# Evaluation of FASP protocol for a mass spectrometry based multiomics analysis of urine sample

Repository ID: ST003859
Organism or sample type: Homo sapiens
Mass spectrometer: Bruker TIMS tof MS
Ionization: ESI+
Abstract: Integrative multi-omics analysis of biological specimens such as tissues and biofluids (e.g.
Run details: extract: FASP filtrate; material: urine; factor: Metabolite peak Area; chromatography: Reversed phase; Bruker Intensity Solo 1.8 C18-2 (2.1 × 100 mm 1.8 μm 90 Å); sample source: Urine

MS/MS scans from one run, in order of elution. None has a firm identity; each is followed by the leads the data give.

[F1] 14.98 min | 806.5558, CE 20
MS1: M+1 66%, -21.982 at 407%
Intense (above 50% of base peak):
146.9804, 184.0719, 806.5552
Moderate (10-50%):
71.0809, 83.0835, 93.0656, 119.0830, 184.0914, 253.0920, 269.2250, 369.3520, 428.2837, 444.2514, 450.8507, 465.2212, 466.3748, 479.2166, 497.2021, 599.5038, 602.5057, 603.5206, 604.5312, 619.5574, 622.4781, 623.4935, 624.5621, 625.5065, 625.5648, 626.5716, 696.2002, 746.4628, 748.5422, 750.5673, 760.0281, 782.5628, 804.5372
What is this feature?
Composition C46H81NO8P+; not identified further. Likely class: Glycerophospholipids. A better scan would help confirm this.
Peaks: m/z 83.0835 C6H11+ | m/z 119.0830 C9H11+ | m/z 184.0719 C5H15NO4P+ | m/z 269.2250 C20H29+ | m/z 369.3520 C27H45+ | m/z 444.2514 C22H39NO6P+ | m/z 479.2166 C25H36O7P+ | m/z 599.5038 C39H67O4+ | m/z 750.5673 C44H81NO6P+ loss of C2O2

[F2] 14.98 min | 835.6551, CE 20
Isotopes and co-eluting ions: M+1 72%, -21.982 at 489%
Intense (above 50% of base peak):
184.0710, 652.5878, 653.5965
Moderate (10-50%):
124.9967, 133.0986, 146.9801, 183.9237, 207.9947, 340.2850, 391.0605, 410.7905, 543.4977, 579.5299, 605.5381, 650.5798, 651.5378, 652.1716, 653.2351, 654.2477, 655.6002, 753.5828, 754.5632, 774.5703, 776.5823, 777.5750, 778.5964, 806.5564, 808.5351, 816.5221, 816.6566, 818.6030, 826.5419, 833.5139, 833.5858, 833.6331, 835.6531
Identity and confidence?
Probably SM 42:2;O2, C47H93N2O6P, as [M+Na]+. This ion alone may not settle the call.
Peaks: m/z 340.2850 C20H38NO3+ | m/z 776.5823 C44H84NNaO6P+ loss of C3H9N | m/z 777.5750 C43H83N2NaO6P+ loss of C4H10 | m/z 778.5964 C44H86NNaO6P+ loss of C3H7N | m/z 835.6531 precursor

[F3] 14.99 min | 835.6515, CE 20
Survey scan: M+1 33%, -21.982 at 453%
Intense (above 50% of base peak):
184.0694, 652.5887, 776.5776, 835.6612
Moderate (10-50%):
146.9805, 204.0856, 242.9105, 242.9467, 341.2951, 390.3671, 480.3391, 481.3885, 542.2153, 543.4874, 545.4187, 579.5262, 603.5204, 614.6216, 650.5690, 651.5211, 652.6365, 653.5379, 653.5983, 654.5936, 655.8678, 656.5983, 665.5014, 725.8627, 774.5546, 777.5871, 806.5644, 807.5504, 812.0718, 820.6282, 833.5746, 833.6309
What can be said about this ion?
Best ion formula, uncertain: C47H93N2NaO6P+. This ion alone may not settle the call.

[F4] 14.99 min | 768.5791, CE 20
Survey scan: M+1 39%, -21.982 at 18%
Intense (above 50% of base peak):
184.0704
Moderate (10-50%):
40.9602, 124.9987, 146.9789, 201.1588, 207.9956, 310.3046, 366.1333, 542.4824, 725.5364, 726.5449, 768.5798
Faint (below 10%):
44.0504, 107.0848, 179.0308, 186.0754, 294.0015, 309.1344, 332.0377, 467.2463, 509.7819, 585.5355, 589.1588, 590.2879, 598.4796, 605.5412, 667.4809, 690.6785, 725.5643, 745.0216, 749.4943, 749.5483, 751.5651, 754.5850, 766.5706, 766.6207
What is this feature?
Best ion formula, uncertain: C44H83NO7P+. A better scan would help confirm this.
Peaks: m/z 44.0504 C2H6N+ | m/z 107.0848 C8H11+ | m/z 124.9987 C2H6O4P+ | m/z 184.0704 C5H15NO4P+ | m/z 598.4796 C31H69NO7P+ | m/z 725.5364 C42H78O7P+ loss of C2H5N | m/z 726.5449 C41H77NO7P+ loss of C3H6 | m/z 751.5651 C44H80O7P+ loss of NH3 | m/z 768.5798 precursor

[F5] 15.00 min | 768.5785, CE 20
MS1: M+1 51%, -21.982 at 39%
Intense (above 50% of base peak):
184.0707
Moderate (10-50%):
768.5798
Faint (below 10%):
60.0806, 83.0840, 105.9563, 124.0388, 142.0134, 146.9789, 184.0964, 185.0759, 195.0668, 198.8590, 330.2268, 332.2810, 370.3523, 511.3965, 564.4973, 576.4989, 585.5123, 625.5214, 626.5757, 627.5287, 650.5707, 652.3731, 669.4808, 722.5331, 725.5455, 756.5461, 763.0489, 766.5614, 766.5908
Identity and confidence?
A weak lead: PC O-36:4, C44H82NO7P, [M+H]+. A better scan would help confirm this.
Peaks: m/z 60.0806 C3H10N+ | m/z 83.0840 C6H11+ | m/z 124.0388 C6H6NO2+ | m/z 142.0134 C5H4NO4+ | m/z 184.0707 C5H15NO4P+ | m/z 184.0964 C9H14NO3+ | m/z 564.4973 C35H66NO4+ | m/z 576.4989 C36H66NO4+ | m/z 669.4808 C38H70O7P+ loss of C6H13N | m/z 725.5455 C42H78O7P+ loss of C2H5N | m/z 768.5798 precursor

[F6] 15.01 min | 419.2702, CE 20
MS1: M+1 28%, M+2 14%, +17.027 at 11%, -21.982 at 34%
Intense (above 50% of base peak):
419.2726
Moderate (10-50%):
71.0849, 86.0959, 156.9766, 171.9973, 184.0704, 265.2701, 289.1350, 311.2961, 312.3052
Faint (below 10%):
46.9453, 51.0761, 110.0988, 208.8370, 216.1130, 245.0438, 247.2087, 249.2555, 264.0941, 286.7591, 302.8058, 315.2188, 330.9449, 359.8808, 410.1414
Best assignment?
Fragments with one fitting formula: 86.0959 C5H12N+, 71.0849 C5H11+.

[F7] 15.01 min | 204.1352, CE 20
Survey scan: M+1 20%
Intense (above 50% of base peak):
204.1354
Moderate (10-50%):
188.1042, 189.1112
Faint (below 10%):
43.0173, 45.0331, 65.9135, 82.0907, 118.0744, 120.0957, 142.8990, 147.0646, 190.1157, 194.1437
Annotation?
Likely formula C13H17NO ([M+H]+, ion C13H18NO+). A better scan would help confirm this.
Peaks: m/z 43.0173 C2H3O+ | m/z 45.0331 C2H5O+ | m/z 188.1042 C12H14NO+ loss of CH4 | m/z 204.1354 precursor

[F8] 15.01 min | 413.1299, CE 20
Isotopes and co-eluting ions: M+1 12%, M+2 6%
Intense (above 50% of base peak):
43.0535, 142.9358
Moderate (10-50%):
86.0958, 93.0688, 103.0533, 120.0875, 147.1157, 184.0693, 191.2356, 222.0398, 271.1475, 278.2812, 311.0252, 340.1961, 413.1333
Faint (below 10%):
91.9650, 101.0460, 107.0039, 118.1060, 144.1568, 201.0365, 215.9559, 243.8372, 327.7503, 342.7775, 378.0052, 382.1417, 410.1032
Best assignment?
Fragments with one fitting formula: 86.0958 C5H12N+, 43.0535 C3H7+. Often a marker: 86.0958 (leucine or isoleucine immonium); isomers are possible.

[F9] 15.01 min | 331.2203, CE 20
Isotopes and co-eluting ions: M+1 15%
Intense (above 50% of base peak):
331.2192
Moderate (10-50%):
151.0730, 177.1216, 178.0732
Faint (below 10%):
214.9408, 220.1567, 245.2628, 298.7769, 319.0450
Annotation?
Candidate ion formulas, none certain: C16H31N2O5+ (63% of fragment height).

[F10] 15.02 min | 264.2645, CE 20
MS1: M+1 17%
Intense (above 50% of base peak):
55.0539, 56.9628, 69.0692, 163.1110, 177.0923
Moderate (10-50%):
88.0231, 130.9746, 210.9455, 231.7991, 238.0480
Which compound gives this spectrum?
Fragments with one fitting formula: 55.0539 C4H7+.

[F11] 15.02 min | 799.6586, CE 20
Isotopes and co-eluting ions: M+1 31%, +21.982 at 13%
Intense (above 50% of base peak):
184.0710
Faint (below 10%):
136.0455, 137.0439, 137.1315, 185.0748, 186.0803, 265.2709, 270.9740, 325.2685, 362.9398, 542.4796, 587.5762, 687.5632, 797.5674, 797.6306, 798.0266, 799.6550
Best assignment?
Best ion formula, uncertain: C46H92N2O6P+.
Peaks: m/z 184.0710 C5H15NO4P+ | m/z 587.5762 C40H75O2+ | m/z 687.5632 C40H80O6P+

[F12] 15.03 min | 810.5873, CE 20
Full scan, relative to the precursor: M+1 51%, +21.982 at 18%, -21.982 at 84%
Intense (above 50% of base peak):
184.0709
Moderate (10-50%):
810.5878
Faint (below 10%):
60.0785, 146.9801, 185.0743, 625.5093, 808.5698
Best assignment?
Likely formula C46H84NO8P ([M+H]+, ion C46H85NO8P+). Likely class: Glycerophospholipids. A better scan would help confirm this.
Peaks: m/z 184.0709 C5H15NO4P+ | m/z 810.5878 precursor

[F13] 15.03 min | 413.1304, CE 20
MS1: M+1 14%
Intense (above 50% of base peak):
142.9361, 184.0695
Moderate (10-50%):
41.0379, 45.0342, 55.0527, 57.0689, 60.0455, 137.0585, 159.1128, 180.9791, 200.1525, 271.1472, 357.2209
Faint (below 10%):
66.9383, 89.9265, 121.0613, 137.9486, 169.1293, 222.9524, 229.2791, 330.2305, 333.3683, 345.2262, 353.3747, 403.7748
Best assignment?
Fragments with one fitting formula: 60.0455 C2H6NO+, 57.0689 C4H9+, 55.0527 C4H7+, 45.0342 C2H5O+, 41.0379 C3H5+.

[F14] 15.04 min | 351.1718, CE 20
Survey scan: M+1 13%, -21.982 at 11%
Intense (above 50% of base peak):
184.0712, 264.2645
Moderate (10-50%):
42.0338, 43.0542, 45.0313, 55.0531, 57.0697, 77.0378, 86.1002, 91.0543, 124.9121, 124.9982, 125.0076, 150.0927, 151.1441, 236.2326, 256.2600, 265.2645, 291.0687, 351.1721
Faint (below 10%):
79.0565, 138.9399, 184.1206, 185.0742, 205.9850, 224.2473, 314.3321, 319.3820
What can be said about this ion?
Fragments with one fitting formula: 57.0697 C4H9+, 55.0531 C4H7+, 45.0313 C2H5O+, 43.0542 C3H7+, 42.0338 C2H4N+.

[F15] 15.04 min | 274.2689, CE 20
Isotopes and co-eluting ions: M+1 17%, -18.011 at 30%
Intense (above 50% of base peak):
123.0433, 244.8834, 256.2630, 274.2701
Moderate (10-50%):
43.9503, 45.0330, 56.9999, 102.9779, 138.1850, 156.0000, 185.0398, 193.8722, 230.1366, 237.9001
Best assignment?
Best ion formula, uncertain: C16H36NO2+. A better scan would help confirm this.

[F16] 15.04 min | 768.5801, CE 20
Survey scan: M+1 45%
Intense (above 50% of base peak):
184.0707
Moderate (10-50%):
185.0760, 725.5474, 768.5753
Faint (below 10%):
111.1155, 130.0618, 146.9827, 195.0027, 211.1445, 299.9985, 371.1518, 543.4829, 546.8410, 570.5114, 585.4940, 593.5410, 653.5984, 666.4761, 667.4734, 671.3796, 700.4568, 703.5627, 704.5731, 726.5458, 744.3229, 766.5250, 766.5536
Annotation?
A weak lead: PC O-36:4, C44H82NO7P, [M+H]+. A better scan would help confirm this.
Peaks: m/z 111.1155 C8H15+ | m/z 146.9827 C4H4O4P+ | m/z 184.0707 C5H15NO4P+ | m/z 195.0027 C5H8O6P+ | m/z 666.4761 C38H69NO6P+ | m/z 725.5474 C42H78O7P+ loss of C2H5N
